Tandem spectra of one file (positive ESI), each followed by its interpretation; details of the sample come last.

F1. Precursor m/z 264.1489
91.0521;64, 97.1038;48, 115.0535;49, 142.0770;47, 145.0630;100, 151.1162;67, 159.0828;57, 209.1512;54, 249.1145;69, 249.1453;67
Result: By mass alone: 115.0535 C9H7+. Formula: undetermined. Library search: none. Retention 175 s.

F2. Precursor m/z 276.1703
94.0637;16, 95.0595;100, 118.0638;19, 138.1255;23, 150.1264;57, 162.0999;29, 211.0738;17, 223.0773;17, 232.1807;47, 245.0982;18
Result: Losses from the precursor: CO2 to 232.1807. Formula: undetermined. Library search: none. Retention 199 s.

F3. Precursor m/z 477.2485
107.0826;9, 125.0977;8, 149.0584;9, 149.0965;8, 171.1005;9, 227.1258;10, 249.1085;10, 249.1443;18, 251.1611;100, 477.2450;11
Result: Best ion formula, uncertain: C26H37O8+. A better scan would help confirm this. Much of the strong signal is not assigned to this ion. Retention 233 s.

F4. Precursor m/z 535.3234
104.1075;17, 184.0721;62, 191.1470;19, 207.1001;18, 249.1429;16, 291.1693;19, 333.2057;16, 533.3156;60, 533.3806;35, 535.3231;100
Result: By mass alone: 104.1075 C5H14NO+. Possible markers: 104.1075 (choline). Formula: undetermined. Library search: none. Retention 297 s.

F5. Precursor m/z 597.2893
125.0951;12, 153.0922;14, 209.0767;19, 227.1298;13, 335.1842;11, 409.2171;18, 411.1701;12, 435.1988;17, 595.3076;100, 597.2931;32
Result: Best ion formula, uncertain: C28H46NaO12+. Another ion of the same compound would help confirm this. Retention 299 s.

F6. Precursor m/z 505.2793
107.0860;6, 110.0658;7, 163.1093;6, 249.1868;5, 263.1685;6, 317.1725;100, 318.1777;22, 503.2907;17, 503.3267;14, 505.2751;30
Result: Best ion formula, uncertain: C28H41O8+. Retention 309 s.

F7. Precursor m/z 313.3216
105.0694;12 C8H9+, 110.0199;6, 153.0282;6, 155.1070;8, 195.1018;6, 212.2016;9 C13H26NO+, 227.0611;6, 247.0845;7, 268.2639;100 C17H34NO+ (C2H7N lost), 269.2674;15
Result: Ion C19H41N2O+, likely [M+H]+ of C19H40N2O; structure open. Retention 332 s.

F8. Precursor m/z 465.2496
119.0867;8, 143.0879;7, 167.1089;9, 255.1447;7 C10H23O7+, 269.1498;7, 385.2904;100 C20H42NaO5+ (SO3 lost), 386.2962;38, 387.2876;11, 409.3541;7, 463.2997;7
Result: Best ion formula, uncertain: C20H42NaO8S+. A better scan would help confirm this. Retention 361 s.
Ranked candidates for C20H42O8S [M+Na]+: CCCCCCCCCCCCOCCOCCOCCOCCOS(=O)(=O)O (0.15) | something else (0.85)

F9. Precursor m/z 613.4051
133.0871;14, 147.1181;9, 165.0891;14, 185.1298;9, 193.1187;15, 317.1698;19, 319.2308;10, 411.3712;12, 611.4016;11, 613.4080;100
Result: Best ion formula, uncertain: C35H58NaO7+. Another ion of the same compound would help confirm this. Retention 431 s.

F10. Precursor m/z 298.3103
88.0754;3 C4H10NO+, 99.0817;3, 102.0906;10 C5H12NO+, 116.1071;4 C6H14NO+, 128.1085;2, 144.1389;2 C8H18NO+, 186.1844;2 C11H24NO+, 207.0941;2, 280.3012;3 C19H38N+ (H2O lost), 298.3096;100 precursor
Result: Ion C19H40NO+, likely [M+H]+ of C19H39NO; structure open. Retention 474 s.

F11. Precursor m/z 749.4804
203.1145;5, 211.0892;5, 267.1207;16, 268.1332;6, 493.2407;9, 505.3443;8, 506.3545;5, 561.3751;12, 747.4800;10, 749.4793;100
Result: Formula: undetermined. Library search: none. Retention 483 s.

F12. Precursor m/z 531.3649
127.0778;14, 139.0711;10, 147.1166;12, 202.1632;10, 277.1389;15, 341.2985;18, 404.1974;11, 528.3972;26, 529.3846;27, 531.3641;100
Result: By mass alone: 147.1166 C11H15+. Formula: undetermined. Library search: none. Retention 486 s.

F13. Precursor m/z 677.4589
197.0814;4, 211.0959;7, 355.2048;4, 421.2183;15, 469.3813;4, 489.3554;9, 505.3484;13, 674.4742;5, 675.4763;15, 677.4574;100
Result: Formula: undetermined. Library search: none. Retention 508 s.

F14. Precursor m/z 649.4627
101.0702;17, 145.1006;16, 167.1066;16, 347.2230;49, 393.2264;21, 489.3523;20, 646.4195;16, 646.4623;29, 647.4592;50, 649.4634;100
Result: By mass alone: 145.1006 C11H13+, 101.0702 C4H9N2O+. Formula: undetermined. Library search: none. Retention 515 s.

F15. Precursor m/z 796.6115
213.1126;9 C11H17O4+, 227.2001;100 C14H27O2+, 228.2029;16, 247.1450;6, 283.2646;11 C18H35O2+, 455.3687;6, 487.3090;7 C22H47O11+, 793.4929;11, 793.5436;13, 793.5555;10
Result: Tentatively CCCCCCCCCCCC(=O)OCCOCCOCCOCCOCCOCCOCCOCCOCCOC(=O)CCCCCCCCCCC or a related isomer (C42H82O12, [M+NH4]+). A better scan would help confirm this. Retention 530 s.
Ranked candidates for C42H82O12 [M+NH4]+: CCCCCCCCCCCC(=O)OCCOCCOCCOCCOCCOCCOCCOCCOCCOC(=O)CCCCCCCCCCC (0.54) | CCCCCCCCCCCCCC(=O)OCCOCCOCCOCCOCCOCCOCCOCCOCCOC(=O)CCCCCCCCC (in silico) (0.03) | something else (0.43)

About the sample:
Organism: Homo sapiens
Instrument: maXis
Study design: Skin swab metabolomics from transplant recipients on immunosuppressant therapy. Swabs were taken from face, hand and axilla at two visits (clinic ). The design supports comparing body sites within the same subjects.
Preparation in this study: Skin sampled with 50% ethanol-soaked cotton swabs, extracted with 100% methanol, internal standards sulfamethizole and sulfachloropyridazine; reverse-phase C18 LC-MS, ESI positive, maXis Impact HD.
Time: lab visit
Method: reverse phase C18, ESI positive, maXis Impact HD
Extract: methanol 100%
Treatment: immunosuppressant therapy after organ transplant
Material: hand skin swab
Clinical group: transplant recipients, chronic illness
Side: Right
Dataset: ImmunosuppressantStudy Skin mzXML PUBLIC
